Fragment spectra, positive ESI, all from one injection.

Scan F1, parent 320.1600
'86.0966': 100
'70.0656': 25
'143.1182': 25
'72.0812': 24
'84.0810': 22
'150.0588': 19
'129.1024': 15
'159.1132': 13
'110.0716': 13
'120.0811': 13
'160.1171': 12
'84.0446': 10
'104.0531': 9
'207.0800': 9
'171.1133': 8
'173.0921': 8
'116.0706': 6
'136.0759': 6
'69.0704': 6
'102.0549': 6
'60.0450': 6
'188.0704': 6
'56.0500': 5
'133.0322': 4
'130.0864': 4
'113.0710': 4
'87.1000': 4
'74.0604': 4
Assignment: Tentatively Pro-Gly-Phe, O=C(CNC(=O)C1CCCN1)NC(Cc1ccccc1)C(=O)O or a related isomer (C16H21N3O4, [M+H]+). A better scan would help confirm this. Observed at 2.0 min.
Chance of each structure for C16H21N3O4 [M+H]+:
- Pro-Gly-Phe, O=C(CNC(=O)C1CCCN1)NC(Cc1ccccc1)C(=O)O: 0.57
- not listed: 0.43
Assigned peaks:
- m/z 56.0500 C3H6N+
- m/z 60.0450 C2H6NO+
- m/z 69.0704 C5H9+
- m/z 70.0656 C4H8N+
- m/z 72.0812 C4H10N+
- m/z 84.0446 C4H6NO+
- m/z 84.0810 C5H10N+
- m/z 86.0966 C5H12N+
- m/z 102.0549 C4H8NO2+
- m/z 110.0716 C5H8N3+
- m/z 116.0706 C5H10NO2+
- m/z 120.0811 C8H10N+
- m/z 130.0864 C6H12NO2+ (C10H10N2O2 lost)
- m/z 136.0759 C8H10NO+ (C8H12N2O3 lost)
- m/z 143.1182 C7H15N2O+ (C9H7NO3 lost)
- m/z 159.1132 C7H15N2O2+ (C9H7NO2 lost)
- m/z 171.1133 C8H15N2O2+ (C8H7NO2 lost)
- m/z 173.0921 C7H13N2O3+ (C9H9NO lost)
- m/z 188.0704 C11H10NO2+ (C5H12N2O2 lost)
- m/z 207.0800 C15H11O+ (CH11N3O3 lost)

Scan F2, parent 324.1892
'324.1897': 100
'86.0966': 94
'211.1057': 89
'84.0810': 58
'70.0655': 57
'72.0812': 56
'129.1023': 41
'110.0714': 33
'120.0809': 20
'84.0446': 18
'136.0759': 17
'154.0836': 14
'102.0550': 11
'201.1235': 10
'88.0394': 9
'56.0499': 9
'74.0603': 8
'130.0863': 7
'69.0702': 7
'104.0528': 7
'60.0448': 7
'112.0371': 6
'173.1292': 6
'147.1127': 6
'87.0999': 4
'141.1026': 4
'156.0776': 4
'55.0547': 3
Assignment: Likely formula C14H27N3O4 ([M+Na]+, ion C14H27N3NaO4+). Observed at 2.0 min.
Assigned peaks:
- m/z 56.0499 C3H6N+
- m/z 60.0448 C2H6NO+
- m/z 69.0702 C5H9+
- m/z 70.0655 C4H8N+
- m/z 72.0812 C4H10N+
- m/z 74.0603 C3H8NO+
- m/z 84.0446 C4H6NO+
- m/z 84.0810 C5H10N+
- m/z 86.0966 C5H12N+
- m/z 88.0394 C3H6NO2+
- m/z 102.0550 C4H8NO2+
- m/z 110.0714 C5H8N3+
- m/z 112.0371 C3H7NNaO2+
- m/z 120.0809 C8H10N+
- m/z 130.0863 C6H12NO2+ (C8H15N2NaO2 lost)
- m/z 136.0759 C8H10NO+ (C6H17N2NaO3 lost)
- m/z 147.1127 C6H15N2O2+ (C8H12NNaO2 lost)
- m/z 154.0836 C6H13NNaO2+ (C8H14N2O2 lost)
- m/z 173.1292 C8H17N2O2+ (C6H10NNaO2 lost)
- m/z 201.1235 C9H17N2O3+ (C5H10NNaO lost)
- m/z 211.1057 C8H16N2NaO3+ (C6H11NO lost)
- m/z 324.1897 precursor

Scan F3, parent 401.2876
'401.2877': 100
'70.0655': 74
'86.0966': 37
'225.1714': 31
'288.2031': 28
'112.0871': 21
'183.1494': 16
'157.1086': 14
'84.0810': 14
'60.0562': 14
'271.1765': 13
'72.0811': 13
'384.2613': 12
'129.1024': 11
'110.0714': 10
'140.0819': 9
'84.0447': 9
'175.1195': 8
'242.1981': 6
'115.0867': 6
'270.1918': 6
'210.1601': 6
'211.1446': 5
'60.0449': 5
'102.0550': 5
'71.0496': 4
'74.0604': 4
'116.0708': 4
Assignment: Tentatively Arg-Ile-Ile, CCC(C)C(NC(=O)C(NC(=O)C(N)CCCN=C(N)N)C(C)CC)C(=O)O or a related isomer (C18H36N6O4, [M+H]+). Likely class: Polypeptides. Observed at 2.0 min.
Chance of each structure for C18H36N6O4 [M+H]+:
- Arg-Ile-Ile, CCC(C)C(NC(=O)C(NC(=O)C(N)CCCN=C(N)N)C(C)CC)C(=O)O: 0.10
- Arg-Leu-Leu, CC(C)CC(NC(=O)C(CC(C)C)NC(=O)C(N)CCCN=C(N)N)C(=O)O: 0.05
- Arg-Leu-Ile, CCC(C)C(NC(=O)C(CC(C)C)NC(=O)C(N)CCCN=C(N)N)C(=O)O: 0.04
- not listed: 0.81
Assigned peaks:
- m/z 60.0449 C2H6NO+
- m/z 70.0655 C4H8N+
- m/z 71.0496 C4H7O+
- m/z 72.0811 C4H10N+
- m/z 74.0604 C3H8NO+
- m/z 84.0447 C4H6NO+
- m/z 84.0810 C5H10N+
- m/z 86.0966 C5H12N+
- m/z 102.0550 C4H8NO2+
- m/z 110.0714 C5H8N3+
- m/z 112.0871 C5H10N3+
- m/z 115.0867 C5H11N2O+
- m/z 116.0708 C5H10NO2+
- m/z 140.0819 C6H10N3O+
- m/z 157.1086 C6H13N4O+
- m/z 175.1195 C6H15N4O2+
- m/z 183.1494 C10H19N2O+
- m/z 210.1601 C11H20N3O+ (C7H17N3O3 lost)
- m/z 211.1446 C11H19N2O2+ (C7H18N4O2 lost)
- m/z 225.1714 C11H21N4O+ (C7H16N2O3 lost)
- m/z 242.1981 C11H24N5O+ (C7H13NO3 lost)
- m/z 270.1918 C12H24N5O2+ (C6H13NO2 lost)
- m/z 271.1765 C12H23N4O3+ (C6H14N2O lost)
- m/z 288.2031 C12H26N5O3+ (C6H11NO lost)
- m/z 384.2613 C18H34N5O4+ (NH3 lost)
- m/z 401.2877 precursor

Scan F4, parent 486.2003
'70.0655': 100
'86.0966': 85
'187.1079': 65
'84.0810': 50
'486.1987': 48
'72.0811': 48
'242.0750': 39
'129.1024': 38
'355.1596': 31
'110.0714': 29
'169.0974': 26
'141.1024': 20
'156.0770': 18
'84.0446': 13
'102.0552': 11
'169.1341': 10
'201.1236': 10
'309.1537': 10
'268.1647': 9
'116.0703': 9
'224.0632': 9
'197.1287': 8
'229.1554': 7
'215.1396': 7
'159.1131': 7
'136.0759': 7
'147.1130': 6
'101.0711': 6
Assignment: Likely formula C18H33N5O7S ([M+Na]+, ion C18H33N5NaO7S+). Another ion of the same compound would help confirm this. Observed at 2.0 min.
Assigned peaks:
- m/z 70.0655 C4H8N+
- m/z 72.0811 C4H10N+
- m/z 84.0446 C4H6NO+
- m/z 84.0810 C5H10N+
- m/z 86.0966 C5H12N+
- m/z 101.0711 C4H9N2O+
- m/z 102.0552 C4H8NO2+
- m/z 110.0714 C5H8N3+
- m/z 116.0703 C5H10NO2+
- m/z 136.0759 C8H10NO+
- m/z 141.1024 C7H13N2O+
- m/z 147.1130 C6H15N2O2+
- m/z 156.0770 C6H10N3O2+
- m/z 159.1131 C7H15N2O2+
- m/z 169.0974 C8H13N2O2+
- m/z 169.1341 C9H17N2O+
- m/z 187.1079 C8H15N2O3+
- m/z 197.1287 C10H17N2O2+
- m/z 201.1236 C9H17N2O3+
- m/z 215.1396 C10H19N2O3+
- m/z 229.1554 C11H21N2O3+
- m/z 355.1596 C13H24N4NaO6+ (C5H9NOS lost)
- m/z 486.1987 precursor

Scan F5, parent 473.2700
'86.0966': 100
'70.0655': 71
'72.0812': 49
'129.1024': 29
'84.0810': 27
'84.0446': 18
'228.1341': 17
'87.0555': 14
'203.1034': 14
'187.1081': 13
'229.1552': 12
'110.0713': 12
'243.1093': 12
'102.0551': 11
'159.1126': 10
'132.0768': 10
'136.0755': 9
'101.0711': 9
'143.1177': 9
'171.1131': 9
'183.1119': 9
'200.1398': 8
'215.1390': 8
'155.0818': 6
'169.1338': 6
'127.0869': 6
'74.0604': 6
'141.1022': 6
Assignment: Ion formula probably C20H37N6O7+. A better scan would help confirm this. Observed at 2.0 min.
Assigned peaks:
- m/z 70.0655 C4H8N+
- m/z 72.0812 C4H10N+
- m/z 74.0604 C3H8NO+
- m/z 84.0446 C4H6NO+
- m/z 84.0810 C5H10N+
- m/z 86.0966 C5H12N+
- m/z 87.0555 C3H7N2O+
- m/z 101.0711 C4H9N2O+
- m/z 102.0551 C4H8NO2+
- m/z 110.0713 C5H8N3+
- m/z 127.0869 C6H11N2O+
- m/z 132.0768 C4H10N3O2+
- m/z 136.0755 C8H10NO+
- m/z 141.1022 C7H13N2O+
- m/z 143.1177 C7H15N2O+
- m/z 155.0818 C7H11N2O2+
- m/z 159.1126 C7H15N2O2+
- m/z 169.1338 C9H17N2O+
- m/z 171.1131 C8H15N2O2+
- m/z 187.1081 C8H15N2O3+
- m/z 200.1398 C9H18N3O2+
- m/z 215.1390 C10H19N2O3+
- m/z 228.1341 C10H18N3O3+
- m/z 229.1552 C11H21N2O3+
- m/z 243.1093 C9H15N4O4+

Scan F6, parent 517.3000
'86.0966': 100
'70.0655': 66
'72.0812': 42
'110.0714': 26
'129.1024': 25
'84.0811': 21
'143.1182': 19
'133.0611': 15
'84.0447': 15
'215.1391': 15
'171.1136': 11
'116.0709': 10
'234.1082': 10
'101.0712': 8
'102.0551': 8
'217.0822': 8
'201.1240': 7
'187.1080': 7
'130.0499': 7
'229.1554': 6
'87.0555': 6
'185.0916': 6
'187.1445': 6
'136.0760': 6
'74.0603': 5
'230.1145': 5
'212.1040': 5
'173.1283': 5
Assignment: Ion formula probably C22H41N6O8+. A better scan would help confirm this. Observed at 2.0 min.
Assigned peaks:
- m/z 70.0655 C4H8N+
- m/z 72.0812 C4H10N+
- m/z 74.0603 C3H8NO+
- m/z 84.0447 C4H6NO+
- m/z 84.0811 C5H10N+
- m/z 86.0966 C5H12N+
- m/z 87.0555 C3H7N2O+
- m/z 101.0712 C4H9N2O+
- m/z 102.0551 C4H8NO2+
- m/z 110.0714 C5H8N3+
- m/z 116.0709 C5H10NO2+
- m/z 130.0499 C5H8NO3+
- m/z 133.0611 C4H9N2O3+
- m/z 136.0760 C8H10NO+
- m/z 143.1182 C7H15N2O+
- m/z 171.1136 C8H15N2O2+
- m/z 173.1283 C8H17N2O2+
- m/z 185.0916 C8H13N2O3+
- m/z 187.1080 C8H15N2O3+
- m/z 187.1445 C9H19N2O2+
- m/z 201.1240 C9H17N2O3+
- m/z 212.1040 C9H14N3O3+
- m/z 215.1391 C10H19N2O3+
- m/z 217.0822 C8H13N2O5+
- m/z 229.1554 C11H21N2O3+
- m/z 230.1145 C9H16N3O4+
- m/z 234.1082 C8H16N3O5+

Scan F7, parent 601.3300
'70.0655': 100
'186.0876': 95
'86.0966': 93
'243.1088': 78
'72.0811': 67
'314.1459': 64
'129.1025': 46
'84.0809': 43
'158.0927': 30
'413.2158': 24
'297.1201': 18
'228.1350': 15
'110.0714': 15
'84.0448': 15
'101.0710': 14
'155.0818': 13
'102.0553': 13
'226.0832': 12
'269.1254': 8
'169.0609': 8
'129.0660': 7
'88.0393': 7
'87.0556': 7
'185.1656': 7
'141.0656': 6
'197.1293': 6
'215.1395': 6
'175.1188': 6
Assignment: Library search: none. No confident formula. Small ions: 169.0609 C7H9N2O3+, 158.0927 C6H12N3O2+, 155.0818 C7H11N2O2+, 141.0656 C6H9N2O2+, 129.0660 C5H9N2O2+, 110.0714 C5H8N3+, 102.0553 C4H8NO2+, 101.0710 C4H9N2O+, 88.0393 C3H6NO2+, 87.0556 C3H7N2O+, 86.0966 C5H12N+, 84.0809 C5H10N+, 84.0448 C4H6NO+, 72.0811 C4H10N+, 70.0655 C4H8N+. Possible markers: 86.0966 (leucine or isoleucine immonium), 84.0809 (lysine or pipecolate immonium), 70.0655 (proline immonium). Observed at 2.1 min.

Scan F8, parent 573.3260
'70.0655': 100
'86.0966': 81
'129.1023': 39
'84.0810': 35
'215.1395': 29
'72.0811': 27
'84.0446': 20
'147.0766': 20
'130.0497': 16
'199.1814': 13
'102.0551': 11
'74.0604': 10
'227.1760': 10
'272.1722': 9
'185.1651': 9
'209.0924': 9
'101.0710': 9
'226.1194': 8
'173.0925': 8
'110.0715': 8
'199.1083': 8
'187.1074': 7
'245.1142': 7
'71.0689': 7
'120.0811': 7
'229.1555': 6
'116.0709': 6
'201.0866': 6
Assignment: Ion formula probably C25H45N6O9+. Observed at 2.1 min.
Assigned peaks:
- m/z 70.0655 C4H8N+
- m/z 72.0811 C4H10N+
- m/z 74.0604 C3H8NO+
- m/z 84.0446 C4H6NO+
- m/z 84.0810 C5H10N+
- m/z 86.0966 C5H12N+
- m/z 101.0710 C4H9N2O+
- m/z 102.0551 C4H8NO2+
- m/z 110.0715 C5H8N3+
- m/z 116.0709 C5H10NO2+
- m/z 120.0811 C8H10N+
- m/z 130.0497 C5H8NO3+
- m/z 147.0766 C5H11N2O3+
- m/z 173.0925 C7H13N2O3+
- m/z 185.1651 C10H21N2O+
- m/z 187.1074 C8H15N2O3+
- m/z 199.1083 C9H15N2O3+
- m/z 199.1814 C11H23N2O+
- m/z 201.0866 C8H13N2O4+
- m/z 209.0924 C10H13N2O3+
- m/z 215.1395 C10H19N2O3+
- m/z 226.1194 C10H16N3O3+
- m/z 227.1760 C12H23N2O2+
- m/z 229.1555 C11H21N2O3+
- m/z 272.1722 C11H22N5O3+

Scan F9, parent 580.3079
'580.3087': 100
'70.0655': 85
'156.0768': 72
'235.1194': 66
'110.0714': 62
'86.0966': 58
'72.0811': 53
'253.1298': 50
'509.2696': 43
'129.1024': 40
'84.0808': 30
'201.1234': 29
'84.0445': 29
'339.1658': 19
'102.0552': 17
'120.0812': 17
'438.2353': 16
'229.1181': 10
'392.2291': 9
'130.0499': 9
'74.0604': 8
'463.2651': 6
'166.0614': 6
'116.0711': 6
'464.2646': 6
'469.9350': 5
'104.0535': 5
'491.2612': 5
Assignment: Ion formula probably C26H42N7O8+. Another ion of the same compound would help confirm this. Observed at 2.1 min.
Assigned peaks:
- m/z 70.0655 C4H8N+
- m/z 72.0811 C4H10N+
- m/z 74.0604 C3H8NO+
- m/z 84.0445 C4H6NO+
- m/z 84.0808 C5H10N+
- m/z 86.0966 C5H12N+
- m/z 102.0552 C4H8NO2+
- m/z 110.0714 C5H8N3+
- m/z 116.0711 C5H10NO2+
- m/z 120.0812 C8H10N+
- m/z 130.0499 C5H8NO3+
- m/z 156.0768 C6H10N3O2+
- m/z 166.0614 C7H8N3O2+
- m/z 201.1234 C9H17N2O3+
- m/z 229.1181 C10H17N2O4+
- m/z 235.1194 C11H15N4O2+
- m/z 253.1298 C11H17N4O3+
- m/z 339.1658 C15H23N4O5+
- m/z 438.2353 C20H32N5O6+ (C6H10N2O2 lost)
- m/z 491.2612 C23H35N6O6+ (C3H7NO2 lost)
- m/z 580.3087 precursor

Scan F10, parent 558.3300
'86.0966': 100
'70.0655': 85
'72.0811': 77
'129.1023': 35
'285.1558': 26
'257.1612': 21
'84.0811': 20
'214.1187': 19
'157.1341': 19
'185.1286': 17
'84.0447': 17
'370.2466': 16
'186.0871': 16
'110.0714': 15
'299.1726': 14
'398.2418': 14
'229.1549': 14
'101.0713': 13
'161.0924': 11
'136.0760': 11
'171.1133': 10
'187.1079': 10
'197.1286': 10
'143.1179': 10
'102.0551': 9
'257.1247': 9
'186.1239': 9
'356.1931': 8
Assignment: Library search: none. No confident formula. Small ions: 171.1133 C8H15N2O2+, 161.0924 C6H13N2O3+, 157.1341 C8H17N2O+, 143.1179 C7H15N2O+, 136.0760 C8H10NO+, 110.0714 C5H8N3+, 102.0551 C4H8NO2+, 101.0713 C4H9N2O+, 86.0966 C5H12N+, 84.0811 C5H10N+, 84.0447 C4H6NO+, 72.0811 C4H10N+, 70.0655 C4H8N+. Possible markers: 110.0714 (histidine immonium), 86.0966 (leucine or isoleucine immonium), 84.0811 (lysine or pipecolate immonium). Observed at 2.1 min.

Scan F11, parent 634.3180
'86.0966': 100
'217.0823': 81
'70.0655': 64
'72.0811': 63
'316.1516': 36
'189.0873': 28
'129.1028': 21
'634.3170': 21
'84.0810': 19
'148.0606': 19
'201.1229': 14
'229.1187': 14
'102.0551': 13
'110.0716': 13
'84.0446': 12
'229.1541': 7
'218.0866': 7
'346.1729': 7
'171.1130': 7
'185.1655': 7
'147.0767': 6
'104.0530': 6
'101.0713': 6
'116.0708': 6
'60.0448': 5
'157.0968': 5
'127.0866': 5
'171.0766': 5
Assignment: Ion formula probably C29H44N7O9+. A better scan would help confirm this. Observed at 2.1 min.
Chance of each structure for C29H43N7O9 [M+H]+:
- CC(NC(=O)C(C)NC(=O)C1CCCN1C(=O)C(CC(N)=O)NC(=O)C(N)C(C)C)C(=O)NC(Cc1ccc(O)cc1)C(=O)O (in silico): 0.11
- not listed: 0.89
Assigned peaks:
- m/z 60.0448 C2H6NO+
- m/z 70.0655 C4H8N+
- m/z 72.0811 C4H10N+
- m/z 84.0446 C4H6NO+
- m/z 84.0810 C5H10N+
- m/z 86.0966 C5H12N+
- m/z 101.0713 C4H9N2O+
- m/z 102.0551 C4H8NO2+
- m/z 110.0716 C5H8N3+
- m/z 116.0708 C5H10NO2+
- m/z 127.0866 C6H11N2O+
- m/z 147.0767 C5H11N2O3+
- m/z 148.0606 C5H10NO4+
- m/z 157.0968 C7H13N2O2+
- m/z 171.0766 C7H11N2O3+
- m/z 171.1130 C8H15N2O2+
- m/z 185.1655 C10H21N2O+
- m/z 189.0873 C7H13N2O4+
- m/z 201.1229 C9H17N2O3+
- m/z 217.0823 C8H13N2O5+
- m/z 229.1187 C10H17N2O4+
- m/z 346.1729 C13H24N5O6+
- m/z 634.3170 precursor

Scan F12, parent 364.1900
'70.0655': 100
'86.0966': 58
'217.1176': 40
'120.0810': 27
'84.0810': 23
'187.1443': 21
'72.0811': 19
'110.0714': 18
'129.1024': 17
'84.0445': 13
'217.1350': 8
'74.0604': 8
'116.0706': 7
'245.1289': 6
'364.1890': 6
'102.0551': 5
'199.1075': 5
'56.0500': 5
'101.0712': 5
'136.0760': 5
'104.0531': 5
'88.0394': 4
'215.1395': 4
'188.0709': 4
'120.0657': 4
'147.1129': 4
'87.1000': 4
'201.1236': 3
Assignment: Ion formula probably C15H30N3O5S+. Observed at 2.1 min.
Assigned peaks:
- m/z 56.0500 C3H6N+
- m/z 70.0655 C4H8N+
- m/z 72.0811 C4H10N+
- m/z 74.0604 C3H8NO+
- m/z 84.0445 C4H6NO+
- m/z 84.0810 C5H10N+
- m/z 86.0966 C5H12N+
- m/z 88.0394 C3H6NO2+
- m/z 101.0712 C4H9N2O+
- m/z 102.0551 C4H8NO2+
- m/z 104.0531 C4H10NS+
- m/z 110.0714 C5H8N3+
- m/z 116.0706 C5H10NO2+
- m/z 120.0810 C8H10N+
- m/z 136.0760 C8H10NO+
- m/z 187.1443 C9H19N2O2+ (C6H11NO3S lost)
- m/z 199.1075 C9H15N2O3+ (C6H15NO2S lost)
- m/z 245.1289 C14H17N2O2+ (CH13NO3S lost)
- m/z 364.1890 precursor

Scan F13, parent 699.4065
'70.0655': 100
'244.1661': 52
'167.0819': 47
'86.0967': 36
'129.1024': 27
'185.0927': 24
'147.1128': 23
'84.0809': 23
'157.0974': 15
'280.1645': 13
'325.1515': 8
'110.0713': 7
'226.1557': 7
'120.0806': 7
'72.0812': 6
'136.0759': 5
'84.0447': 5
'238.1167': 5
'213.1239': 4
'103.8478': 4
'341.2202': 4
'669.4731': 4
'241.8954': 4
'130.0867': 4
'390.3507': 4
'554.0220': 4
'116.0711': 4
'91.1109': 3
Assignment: Ion formula probably C31H55N8O10+. Observed at 2.1 min.
Assigned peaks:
- m/z 70.0655 C4H8N+
- m/z 72.0812 C4H10N+
- m/z 84.0447 C4H6NO+
- m/z 84.0809 C5H10N+
- m/z 86.0967 C5H12N+
- m/z 110.0713 C5H8N3+
- m/z 120.0806 C8H10N+
- m/z 130.0867 C6H12NO2+
- m/z 136.0759 C8H10NO+
- m/z 147.1128 C6H15N2O2+
- m/z 157.0974 C7H13N2O2+
- m/z 167.0819 C8H11N2O2+
- m/z 185.0927 C8H13N2O3+
- m/z 213.1239 C10H17N2O3+
- m/z 226.1557 C11H20N3O2+
- m/z 244.1661 C11H22N3O3+

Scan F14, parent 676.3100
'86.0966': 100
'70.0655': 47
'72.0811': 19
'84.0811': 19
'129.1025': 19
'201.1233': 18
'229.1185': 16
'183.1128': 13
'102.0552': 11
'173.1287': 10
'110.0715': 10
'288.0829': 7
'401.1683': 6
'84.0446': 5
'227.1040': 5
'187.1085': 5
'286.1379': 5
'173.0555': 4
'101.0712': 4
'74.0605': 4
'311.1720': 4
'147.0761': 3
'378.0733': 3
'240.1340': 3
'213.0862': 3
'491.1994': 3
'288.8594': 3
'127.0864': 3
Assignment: Ion formula probably C32H43N7NaO8+. Another ion of the same compound would help confirm this. Observed at 2.1 min.
Assigned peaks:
- m/z 70.0655 C4H8N+
- m/z 72.0811 C4H10N+
- m/z 84.0446 C4H6NO+
- m/z 84.0811 C5H10N+
- m/z 86.0966 C5H12N+
- m/z 101.0712 C4H9N2O+
- m/z 102.0552 C4H8NO2+
- m/z 110.0715 C5H8N3+
- m/z 173.1287 C8H17N2O2+
- m/z 183.1128 C9H15N2O2+
- m/z 187.1085 C8H15N2O3+
- m/z 201.1233 C9H17N2O3+

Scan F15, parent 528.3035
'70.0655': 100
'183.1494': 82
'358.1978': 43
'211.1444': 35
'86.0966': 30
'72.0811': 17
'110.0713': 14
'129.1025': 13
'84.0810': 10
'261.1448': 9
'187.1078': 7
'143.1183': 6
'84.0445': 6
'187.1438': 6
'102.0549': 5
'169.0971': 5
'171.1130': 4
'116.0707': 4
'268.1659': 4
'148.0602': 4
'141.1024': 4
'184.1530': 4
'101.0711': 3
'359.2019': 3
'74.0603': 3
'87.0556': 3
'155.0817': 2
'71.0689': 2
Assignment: Ion formula probably C24H42N5O8+. Observed at 2.1 min.
Assigned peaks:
- m/z 70.0655 C4H8N+
- m/z 72.0811 C4H10N+
- m/z 84.0445 C4H6NO+
- m/z 84.0810 C5H10N+
- m/z 86.0966 C5H12N+
- m/z 102.0549 C4H8NO2+
- m/z 110.0713 C5H8N3+
- m/z 116.0707 C5H10NO2+
- m/z 143.1183 C7H15N2O+
- m/z 169.0971 C8H13N2O2+
- m/z 171.1130 C8H15N2O2+
- m/z 183.1494 C10H19N2O+
- m/z 187.1078 C8H15N2O3+
- m/z 187.1438 C9H19N2O2+
- m/z 211.1444 C11H19N2O2+
- m/z 261.1448 C11H21N2O5+
- m/z 268.1659 C13H22N3O3+
- m/z 358.1978 C16H28N3O6+ (C8H14N2O2 lost)

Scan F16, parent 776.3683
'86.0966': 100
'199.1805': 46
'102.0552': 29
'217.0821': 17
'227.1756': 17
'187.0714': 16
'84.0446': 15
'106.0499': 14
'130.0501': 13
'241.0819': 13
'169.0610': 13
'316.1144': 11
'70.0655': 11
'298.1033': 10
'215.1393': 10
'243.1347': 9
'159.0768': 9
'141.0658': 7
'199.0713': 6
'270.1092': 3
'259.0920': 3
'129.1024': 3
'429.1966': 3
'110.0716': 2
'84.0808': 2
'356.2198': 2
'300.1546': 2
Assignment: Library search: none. No confident formula. Small ions: 169.0610 C7H9N2O3+, 159.0768 C6H11N2O3+, 141.0658 C6H9N2O2+, 130.0501 C5H8NO3+, 106.0499 C3H8NO3+, 102.0552 C4H8NO2+, 86.0966 C5H12N+, 84.0446 C4H6NO+, 70.0655 C4H8N+. Possible markers: 86.0966 (leucine or isoleucine immonium). Observed at 2.1 min.

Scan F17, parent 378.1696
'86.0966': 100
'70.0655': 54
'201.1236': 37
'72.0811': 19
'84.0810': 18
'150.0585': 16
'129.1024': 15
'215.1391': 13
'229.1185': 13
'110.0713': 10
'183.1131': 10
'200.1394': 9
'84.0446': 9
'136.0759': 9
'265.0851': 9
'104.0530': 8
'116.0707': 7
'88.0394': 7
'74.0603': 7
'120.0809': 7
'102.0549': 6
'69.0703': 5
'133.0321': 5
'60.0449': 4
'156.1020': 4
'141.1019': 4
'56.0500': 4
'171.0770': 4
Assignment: Likely formula C15H27N3O6S ([M+H]+, ion C15H28N3O6S+). Likely class: Polypeptides. Observed at 2.1 min.
Chance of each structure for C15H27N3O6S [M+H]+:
- Ile-Asp-Met, CCC(C)C(N)C(=O)NC(CC(=O)O)C(=O)NC(CCSC)C(=O)O: 0.07
- Leu-Asp-Met, CSCCC(NC(=O)C(CC(=O)O)NC(=O)C(N)CC(C)C)C(=O)O: 0.04
- not listed: 0.89
Assigned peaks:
- m/z 60.0449 C2H6NO+
- m/z 69.0703 C5H9+
- m/z 70.0655 C4H8N+
- m/z 72.0811 C4H10N+
- m/z 74.0603 C3H8NO+
- m/z 84.0446 C4H6NO+
- m/z 84.0810 C5H10N+
- m/z 86.0966 C5H12N+
- m/z 88.0394 C3H6NO2+
- m/z 102.0549 C4H8NO2+
- m/z 104.0530 C4H10NS+
- m/z 110.0713 C5H8N3+
- m/z 116.0707 C5H10NO2+
- m/z 120.0809 C8H10N+
- m/z 133.0321 C5H9O2S+
- m/z 136.0759 C8H10NO+
- m/z 150.0585 C5H12NO2S+
- m/z 156.1020 C8H14NO2+
- m/z 183.1131 C9H15N2O2+ (C6H13NO4S lost)
- m/z 200.1394 C9H18N3O2+ (C6H10O4S lost)
- m/z 201.1236 C9H17N2O3+ (C6H11NO3S lost)
- m/z 215.1391 C10H19N2O3+ (C5H9NO3S lost)
- m/z 229.1185 C10H17N2O4+ (C5H11NO2S lost)
- m/z 265.0851 C9H17N2O5S+ (C6H11NO lost)

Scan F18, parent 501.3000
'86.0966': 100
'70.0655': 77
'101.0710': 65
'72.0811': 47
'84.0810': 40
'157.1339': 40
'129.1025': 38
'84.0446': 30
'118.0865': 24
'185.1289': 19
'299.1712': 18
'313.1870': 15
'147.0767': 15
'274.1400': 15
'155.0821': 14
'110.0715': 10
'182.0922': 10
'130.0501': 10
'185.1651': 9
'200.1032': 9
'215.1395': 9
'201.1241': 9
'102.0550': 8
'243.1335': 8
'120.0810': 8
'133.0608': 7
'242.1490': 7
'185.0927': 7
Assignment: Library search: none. No confident formula. Small ions: 157.1339 C8H17N2O+, 155.0821 C7H11N2O2+, 147.0767 C5H11N2O3+, 130.0501 C5H8NO3+, 120.0810 C8H10N+, 118.0865 C5H12NO2+, 110.0715 C5H8N3+, 102.0550 C4H8NO2+, 101.0710 C4H9N2O+, 86.0966 C5H12N+, 84.0810 C5H10N+, 84.0446 C4H6NO+, 72.0811 C4H10N+, 70.0655 C4H8N+. Possible markers: 86.0966 (leucine or isoleucine immonium), 84.0810 (lysine or pipecolate immonium), 84.0446 (glutamate or glutamine fragment). Observed at 2.1 min.

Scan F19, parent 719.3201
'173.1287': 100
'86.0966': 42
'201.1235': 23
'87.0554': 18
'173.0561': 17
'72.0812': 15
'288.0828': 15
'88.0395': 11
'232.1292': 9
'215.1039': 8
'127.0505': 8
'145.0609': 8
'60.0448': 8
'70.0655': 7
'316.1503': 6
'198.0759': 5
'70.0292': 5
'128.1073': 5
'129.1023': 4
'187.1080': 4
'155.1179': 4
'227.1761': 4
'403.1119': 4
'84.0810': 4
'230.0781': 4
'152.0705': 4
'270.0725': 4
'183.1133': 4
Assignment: Ion formula probably C28H47N8O14+. Observed at 2.1 min.
Assigned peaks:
- m/z 60.0448 C2H6NO+
- m/z 70.0292 C3H4NO+
- m/z 70.0655 C4H8N+
- m/z 72.0812 C4H10N+
- m/z 86.0966 C5H12N+
- m/z 87.0554 C3H7N2O+
- m/z 88.0395 C3H6NO2+
- m/z 127.0505 C5H7N2O2+
- m/z 128.1073 C7H14NO+
- m/z 145.0609 C5H9N2O3+
- m/z 155.1179 C8H15N2O+
- m/z 173.0561 C6H9N2O4+
- m/z 173.1287 C8H17N2O2+
- m/z 187.1080 C8H15N2O3+
- m/z 198.0759 C9H12NO4+
- m/z 201.1235 C9H17N2O3+
- m/z 227.1761 C12H23N2O2+
- m/z 232.1292 C9H18N3O4+
- m/z 288.0828 C10H14N3O7+
- m/z 316.1503 C13H22N3O6+

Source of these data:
Organism: Mus musculus
Acquired on: Q Exactive
Study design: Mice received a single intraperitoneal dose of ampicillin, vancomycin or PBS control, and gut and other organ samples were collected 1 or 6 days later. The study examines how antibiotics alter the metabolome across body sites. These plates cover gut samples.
Preparation in this study: Tissue extracted with methanol-water (1:1), sulfadimethoxine internal standard; reverse phase C18 LC-MS/MS on Q Exactive, positive electrospray.
Method: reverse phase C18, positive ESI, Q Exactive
Material: duodenum
Extract: methanol-water (1:1)
Dataset: ABX 3D Mouse Plates 1-16
